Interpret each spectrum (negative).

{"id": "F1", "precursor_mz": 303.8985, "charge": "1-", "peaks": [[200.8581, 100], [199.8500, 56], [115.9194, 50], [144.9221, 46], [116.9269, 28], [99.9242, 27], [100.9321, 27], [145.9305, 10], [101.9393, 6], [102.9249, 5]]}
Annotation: Reads as inorganic or metal-containing ion. Retention 448 s. CE 21.5.

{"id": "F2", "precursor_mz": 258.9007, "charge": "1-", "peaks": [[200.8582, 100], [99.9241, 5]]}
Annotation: Reads as inorganic or metal-containing ion. A better scan would help confirm this. Retention 447 s. CE 21.5.

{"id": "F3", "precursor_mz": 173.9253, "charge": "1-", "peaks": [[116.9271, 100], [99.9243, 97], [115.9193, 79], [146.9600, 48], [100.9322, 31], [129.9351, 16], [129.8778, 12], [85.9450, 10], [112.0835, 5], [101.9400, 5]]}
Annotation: Reads as inorganic or metal-containing ion. Retention 448 s. CE 21.5.

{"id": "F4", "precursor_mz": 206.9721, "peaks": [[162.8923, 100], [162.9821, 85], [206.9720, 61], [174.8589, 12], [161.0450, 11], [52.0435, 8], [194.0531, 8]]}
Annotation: Reads as inorganic or metal-containing ion. The spectrum may be mixed. Retention 448 s. CE 21.5.

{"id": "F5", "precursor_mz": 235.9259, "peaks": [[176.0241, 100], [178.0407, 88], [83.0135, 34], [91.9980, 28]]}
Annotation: Reads as inorganic or metal-containing ion. A better scan would help confirm this. Retention 446 s. CE 21.5.

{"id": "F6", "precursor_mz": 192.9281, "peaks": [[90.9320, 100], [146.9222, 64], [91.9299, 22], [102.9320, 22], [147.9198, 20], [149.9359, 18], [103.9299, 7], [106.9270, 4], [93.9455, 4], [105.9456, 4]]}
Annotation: Reads as inorganic or metal-containing ion. Retention 448 s. CE 21.5.

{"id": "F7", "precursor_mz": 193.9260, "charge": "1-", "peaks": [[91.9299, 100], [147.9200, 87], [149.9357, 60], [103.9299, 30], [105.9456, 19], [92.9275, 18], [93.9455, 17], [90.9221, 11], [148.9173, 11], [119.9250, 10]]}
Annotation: Reads as inorganic or metal-containing ion. Retention 446 s. CE 21.5.

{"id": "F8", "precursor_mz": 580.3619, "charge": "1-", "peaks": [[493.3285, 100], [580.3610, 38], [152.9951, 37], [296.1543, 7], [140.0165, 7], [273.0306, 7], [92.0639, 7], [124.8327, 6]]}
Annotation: Probably LPS 22:0, C28H56NO9P, as [M-H]-. Retention 449 s. CE 21.5.

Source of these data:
Sample origin: Solanum lycopersicum
MS platform: Thermo Q Exactive Plus Orbitrap
Sample: strain: Moneymaker; method: C30 reversed phase, negative mode; extract: isopropanol/chloroform/methanol lipid extraction; material: roots; treatment: hypoxia (48 h waterlogging); chromatography: Reversed phase; Thermo Accucore C30 (150 x 2.1mm,2.6um)
Title: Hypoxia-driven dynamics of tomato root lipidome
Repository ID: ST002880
